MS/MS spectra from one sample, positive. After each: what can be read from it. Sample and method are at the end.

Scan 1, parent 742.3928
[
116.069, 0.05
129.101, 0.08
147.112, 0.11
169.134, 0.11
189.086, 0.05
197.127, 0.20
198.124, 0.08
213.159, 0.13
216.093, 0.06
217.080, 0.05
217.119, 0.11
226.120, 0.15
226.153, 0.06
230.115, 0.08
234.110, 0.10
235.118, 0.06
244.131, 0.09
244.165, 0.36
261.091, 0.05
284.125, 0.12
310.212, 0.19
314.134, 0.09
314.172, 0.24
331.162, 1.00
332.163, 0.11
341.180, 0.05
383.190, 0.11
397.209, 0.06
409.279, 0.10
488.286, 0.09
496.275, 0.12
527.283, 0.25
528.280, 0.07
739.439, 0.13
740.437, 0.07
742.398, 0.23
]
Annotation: Ion C33H56N7O12+, likely [M+H]+ of C33H55N7O12; structure open. A better scan would help confirm this. Observed at 257 s.
Structure candidates for C33H55N7O12 [M+H]+, most likely first: CCC(C)C(NC(=O)C(CCC(=O)O)NC(=O)CNC(=O)C1CCCN1C(=O)C(N)C(C)C)C(=O)NC(C(=O)NC(CCC(=O)O)C(=O)O)C(C)C: 0.24; not listed: 0.76
Peaks: 742.398 precursor; 528.280 C20H42N5O11+; 496.275 C23H38N5O7+; 314.172 C19H24NO3+; 284.125 C17H18NO3+; 244.131 C15H18NO2+; 235.118 C11H15N4O2+; 234.110 C13H16NO3+; 230.115 C14H16NO2+; 226.153 C11H20N3O2+; 226.120 C15H16NO+; 217.119 C14H17O2+; 197.127 C10H17N2O2+; 147.112 C6H15N2O2+; 129.101 C6H13N2O+

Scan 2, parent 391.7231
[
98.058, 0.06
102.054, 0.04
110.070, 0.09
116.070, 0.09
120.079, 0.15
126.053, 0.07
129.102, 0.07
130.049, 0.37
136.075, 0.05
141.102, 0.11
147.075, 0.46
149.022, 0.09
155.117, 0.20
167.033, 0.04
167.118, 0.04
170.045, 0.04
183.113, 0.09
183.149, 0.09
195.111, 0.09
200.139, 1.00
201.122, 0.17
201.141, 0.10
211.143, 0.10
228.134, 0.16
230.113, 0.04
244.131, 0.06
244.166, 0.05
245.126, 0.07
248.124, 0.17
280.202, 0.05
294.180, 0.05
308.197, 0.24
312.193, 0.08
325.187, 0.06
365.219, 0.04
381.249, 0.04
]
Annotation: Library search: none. Formula: undetermined. Low-mass fragments fit 155.117 C8H15N2O+, 141.102 C7H13N2O+, 130.049 C5H8NO3+, 129.102 C6H13N2O+, 120.079 C8H10N+, 116.070 C5H10NO2+, 110.070 C5H8N3+. Observed at 274 s.

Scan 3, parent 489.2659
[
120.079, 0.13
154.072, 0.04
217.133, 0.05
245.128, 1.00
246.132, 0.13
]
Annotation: Best ion formula, uncertain: C25H37N4O6+. A better scan would help confirm this. Observed at 275 s.

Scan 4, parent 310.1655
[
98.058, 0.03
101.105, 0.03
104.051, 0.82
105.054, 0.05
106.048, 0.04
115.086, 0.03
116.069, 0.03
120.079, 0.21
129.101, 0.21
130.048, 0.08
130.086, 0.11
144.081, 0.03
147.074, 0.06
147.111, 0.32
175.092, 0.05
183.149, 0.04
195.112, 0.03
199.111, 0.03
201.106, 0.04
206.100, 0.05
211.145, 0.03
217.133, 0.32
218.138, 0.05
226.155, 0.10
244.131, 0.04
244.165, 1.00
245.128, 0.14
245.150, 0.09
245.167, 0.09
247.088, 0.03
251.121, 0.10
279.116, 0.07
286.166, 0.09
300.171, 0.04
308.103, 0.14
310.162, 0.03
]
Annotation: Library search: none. Formula: undetermined. Low-mass fragments fit 130.086 C6H12NO2+, 120.079 C8H10N+. Possible markers: 120.079 (phenylalanine immonium). Observed at 237 s.

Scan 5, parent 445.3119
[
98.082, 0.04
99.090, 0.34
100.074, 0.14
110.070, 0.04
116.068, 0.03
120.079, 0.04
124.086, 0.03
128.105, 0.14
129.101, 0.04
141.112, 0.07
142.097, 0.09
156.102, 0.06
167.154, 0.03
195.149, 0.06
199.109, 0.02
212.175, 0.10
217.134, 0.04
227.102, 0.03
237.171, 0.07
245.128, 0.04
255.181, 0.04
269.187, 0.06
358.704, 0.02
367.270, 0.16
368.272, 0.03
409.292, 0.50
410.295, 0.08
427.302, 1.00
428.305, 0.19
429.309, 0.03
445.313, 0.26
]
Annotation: The ion is C20H41N6O5+. Another ion of the same compound would help confirm this. Observed at 276 s.

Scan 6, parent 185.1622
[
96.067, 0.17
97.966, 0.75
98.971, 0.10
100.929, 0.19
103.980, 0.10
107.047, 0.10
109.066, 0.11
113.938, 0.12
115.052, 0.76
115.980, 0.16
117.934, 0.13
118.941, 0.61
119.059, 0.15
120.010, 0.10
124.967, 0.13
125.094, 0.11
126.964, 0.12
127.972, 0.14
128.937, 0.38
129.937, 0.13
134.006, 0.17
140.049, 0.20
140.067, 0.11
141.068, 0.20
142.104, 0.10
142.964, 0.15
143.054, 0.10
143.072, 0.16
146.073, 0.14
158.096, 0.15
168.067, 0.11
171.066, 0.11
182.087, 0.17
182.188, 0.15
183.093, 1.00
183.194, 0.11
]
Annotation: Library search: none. Formula: undetermined. Observed at 269 s.

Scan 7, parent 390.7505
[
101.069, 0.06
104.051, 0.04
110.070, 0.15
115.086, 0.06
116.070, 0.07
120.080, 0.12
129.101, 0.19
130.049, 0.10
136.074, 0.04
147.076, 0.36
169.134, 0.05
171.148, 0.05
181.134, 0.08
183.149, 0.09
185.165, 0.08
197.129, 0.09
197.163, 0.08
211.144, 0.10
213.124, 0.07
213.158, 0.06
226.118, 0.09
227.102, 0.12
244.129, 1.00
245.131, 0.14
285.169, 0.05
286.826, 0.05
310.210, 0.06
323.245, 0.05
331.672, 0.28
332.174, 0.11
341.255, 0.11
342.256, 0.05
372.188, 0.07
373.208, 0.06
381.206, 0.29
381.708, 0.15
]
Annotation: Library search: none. Formula: undetermined. Low-mass fragments fit 130.049 C5H8NO3+, 120.080 C8H10N+, 116.070 C5H10NO2+, 115.086 C5H11N2O+, 110.070 C5H8N3+, 101.069 C4H9N2O+. Observed at 255 s.

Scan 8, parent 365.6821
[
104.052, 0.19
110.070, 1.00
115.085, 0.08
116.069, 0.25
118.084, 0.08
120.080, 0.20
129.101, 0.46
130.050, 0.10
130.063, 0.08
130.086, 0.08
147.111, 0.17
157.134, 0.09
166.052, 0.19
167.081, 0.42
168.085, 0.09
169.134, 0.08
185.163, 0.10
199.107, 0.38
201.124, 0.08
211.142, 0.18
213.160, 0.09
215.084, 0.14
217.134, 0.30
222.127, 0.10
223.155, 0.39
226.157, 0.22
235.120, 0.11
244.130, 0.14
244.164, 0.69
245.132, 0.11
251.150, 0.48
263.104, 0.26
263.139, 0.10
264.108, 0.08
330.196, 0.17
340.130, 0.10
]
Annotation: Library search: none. Formula: undetermined. Low-mass fragments fit 147.111 C6H15N2O2+, 130.086 C6H12NO2+, 130.063 C9H8N+, 129.101 C6H13N2O+, 120.080 C8H10N+, 116.069 C5H10NO2+, 115.085 C5H11N2O+, 110.070 C5H8N3+. Possible markers: 120.080 (phenylalanine immonium), 110.070 (histidine immonium). Observed at 263 s.

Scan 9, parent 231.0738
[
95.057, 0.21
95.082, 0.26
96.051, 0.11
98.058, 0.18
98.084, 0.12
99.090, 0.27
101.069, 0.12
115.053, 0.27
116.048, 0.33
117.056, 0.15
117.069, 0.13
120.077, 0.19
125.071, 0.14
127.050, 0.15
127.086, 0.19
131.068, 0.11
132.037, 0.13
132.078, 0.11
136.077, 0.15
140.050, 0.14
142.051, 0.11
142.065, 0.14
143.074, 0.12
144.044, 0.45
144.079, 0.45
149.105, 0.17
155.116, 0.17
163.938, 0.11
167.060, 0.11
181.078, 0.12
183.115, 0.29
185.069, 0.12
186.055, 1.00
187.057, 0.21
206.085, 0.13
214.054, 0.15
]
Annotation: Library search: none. Formula: undetermined. Losses from the precursor: CH2O2 to 185.069. Low-mass fragments fit 144.079 C10H10N+, 127.086 C6H11N2O+, 125.071 C6H9N2O+, 117.069 C9H9+, 116.048 C8H6N+, 115.053 C9H7+. Observed at 256 s.

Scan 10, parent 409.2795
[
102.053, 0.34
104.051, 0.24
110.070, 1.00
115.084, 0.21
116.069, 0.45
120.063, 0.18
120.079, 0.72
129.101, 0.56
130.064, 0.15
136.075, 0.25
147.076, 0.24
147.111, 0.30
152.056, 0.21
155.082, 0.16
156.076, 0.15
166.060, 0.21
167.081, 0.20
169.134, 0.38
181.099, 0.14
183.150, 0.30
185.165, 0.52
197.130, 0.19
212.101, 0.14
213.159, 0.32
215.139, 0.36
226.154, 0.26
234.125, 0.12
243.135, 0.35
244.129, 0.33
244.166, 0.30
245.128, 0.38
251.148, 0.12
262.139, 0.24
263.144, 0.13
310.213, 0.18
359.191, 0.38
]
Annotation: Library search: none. Formula: undetermined. Low-mass fragments fit 147.111 C6H15N2O2+, 136.075 C8H10NO+, 130.064 C9H8N+, 129.101 C6H13N2O+, 120.079 C8H10N+, 116.069 C5H10NO2+, 110.070 C5H8N3+. Possible markers: 136.075 (tyrosine immonium), 120.079 (phenylalanine immonium), 110.070 (histidine immonium). Observed at 270 s.

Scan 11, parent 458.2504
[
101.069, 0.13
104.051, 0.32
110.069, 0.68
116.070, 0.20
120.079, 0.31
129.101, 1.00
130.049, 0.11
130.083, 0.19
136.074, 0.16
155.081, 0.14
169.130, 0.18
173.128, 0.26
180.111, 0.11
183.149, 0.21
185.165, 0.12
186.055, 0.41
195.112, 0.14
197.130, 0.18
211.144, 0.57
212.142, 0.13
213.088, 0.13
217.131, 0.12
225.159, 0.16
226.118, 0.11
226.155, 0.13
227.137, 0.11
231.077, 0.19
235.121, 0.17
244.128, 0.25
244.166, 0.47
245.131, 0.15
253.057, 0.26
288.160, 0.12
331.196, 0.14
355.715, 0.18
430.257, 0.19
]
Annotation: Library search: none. Formula: undetermined. Low-mass fragments fit 130.049 C5H8NO3+, 120.079 C8H10N+, 116.070 C5H10NO2+, 101.069 C4H9N2O+. Possible markers: 120.079 (phenylalanine immonium). Observed at 248 s.

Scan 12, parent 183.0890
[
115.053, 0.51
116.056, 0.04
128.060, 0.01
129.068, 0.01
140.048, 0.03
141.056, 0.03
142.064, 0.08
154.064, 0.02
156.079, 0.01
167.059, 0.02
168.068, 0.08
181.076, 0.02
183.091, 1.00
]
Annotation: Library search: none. Formula: undetermined. Low-mass fragments fit 142.064 C10H8N+, 115.053 C9H7+. Observed at 254 s.

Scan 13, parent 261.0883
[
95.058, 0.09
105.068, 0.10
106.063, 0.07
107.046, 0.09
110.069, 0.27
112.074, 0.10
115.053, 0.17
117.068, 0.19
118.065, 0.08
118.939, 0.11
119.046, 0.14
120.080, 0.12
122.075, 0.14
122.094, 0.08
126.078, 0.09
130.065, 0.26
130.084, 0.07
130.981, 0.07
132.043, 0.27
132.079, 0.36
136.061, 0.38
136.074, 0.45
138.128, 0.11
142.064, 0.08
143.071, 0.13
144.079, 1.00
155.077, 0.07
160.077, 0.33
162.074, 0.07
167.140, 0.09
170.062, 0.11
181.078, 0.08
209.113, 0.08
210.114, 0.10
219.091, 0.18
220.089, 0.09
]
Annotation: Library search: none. Formula: undetermined. Low-mass fragments fit 144.079 C10H10N+, 142.064 C10H8N+, 130.065 C9H8N+, 120.080 C8H10N+, 118.065 C8H8N+, 115.053 C9H7+, 105.068 C8H9+. Possible markers: 130.065 (indole methylene). Observed at 266 s.

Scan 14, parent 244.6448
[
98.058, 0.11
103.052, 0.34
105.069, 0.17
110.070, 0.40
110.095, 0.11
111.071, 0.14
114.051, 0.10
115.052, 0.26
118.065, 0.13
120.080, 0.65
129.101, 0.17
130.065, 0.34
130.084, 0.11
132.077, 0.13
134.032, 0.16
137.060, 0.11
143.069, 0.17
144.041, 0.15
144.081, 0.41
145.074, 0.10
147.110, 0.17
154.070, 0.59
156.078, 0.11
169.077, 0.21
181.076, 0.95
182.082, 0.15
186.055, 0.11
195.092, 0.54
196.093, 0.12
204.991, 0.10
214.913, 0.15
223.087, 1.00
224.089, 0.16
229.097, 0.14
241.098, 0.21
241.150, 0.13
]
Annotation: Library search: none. Formula: undetermined. Observed at 251 s.

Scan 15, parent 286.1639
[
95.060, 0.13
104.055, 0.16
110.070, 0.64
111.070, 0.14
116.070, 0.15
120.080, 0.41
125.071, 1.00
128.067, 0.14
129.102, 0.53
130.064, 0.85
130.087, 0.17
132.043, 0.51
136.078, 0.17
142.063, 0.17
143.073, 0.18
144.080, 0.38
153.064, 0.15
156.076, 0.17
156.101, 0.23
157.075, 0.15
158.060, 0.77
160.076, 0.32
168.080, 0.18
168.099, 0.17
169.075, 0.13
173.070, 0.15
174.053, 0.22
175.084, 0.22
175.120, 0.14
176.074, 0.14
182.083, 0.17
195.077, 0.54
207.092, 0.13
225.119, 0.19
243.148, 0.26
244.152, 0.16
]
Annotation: Best ion formula, uncertain: C15H20N5O+. A better scan would help confirm this. Observed at 253 s.
Peaks: 195.077 C12H9N3+•; 182.083 C12H10N2+•; 174.053 C8H6N4O+•; 173.070 C10H9N2O+; 169.075 C11H9N2+; 168.099 C7H12N4O+•; 168.080 C12H10N+; 158.060 C10H8NO+; 157.075 C10H9N2+; 153.064 C5H7N5O+•; 144.080 C10H10N+; 143.073 C10H9N+•; 142.063 C10H8N+; 132.043 C8H6NO+; 130.064 C9H8N+; 129.102 C6H13N2O+; 125.071 C6H9N2O+; 120.080 C8H10N+; 110.070 C5H8N3+; 95.060 C5H7N2+

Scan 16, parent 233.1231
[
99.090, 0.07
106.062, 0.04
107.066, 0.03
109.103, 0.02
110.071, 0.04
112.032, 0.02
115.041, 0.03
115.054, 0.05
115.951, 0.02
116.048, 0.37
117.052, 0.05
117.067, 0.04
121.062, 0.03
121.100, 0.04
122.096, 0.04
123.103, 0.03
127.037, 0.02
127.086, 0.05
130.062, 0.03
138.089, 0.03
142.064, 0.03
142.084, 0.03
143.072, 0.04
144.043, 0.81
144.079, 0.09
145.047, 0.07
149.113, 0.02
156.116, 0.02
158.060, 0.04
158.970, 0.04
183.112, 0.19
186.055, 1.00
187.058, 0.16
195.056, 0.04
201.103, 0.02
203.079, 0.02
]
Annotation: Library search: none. Formula: undetermined. Observed at 252 s.

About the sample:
Organism: Xenorhabdus
Instrument: impact
Preparation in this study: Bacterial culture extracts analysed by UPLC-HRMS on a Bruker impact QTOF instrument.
Study: Xenorhabdus Photorhabdus GoetheUni
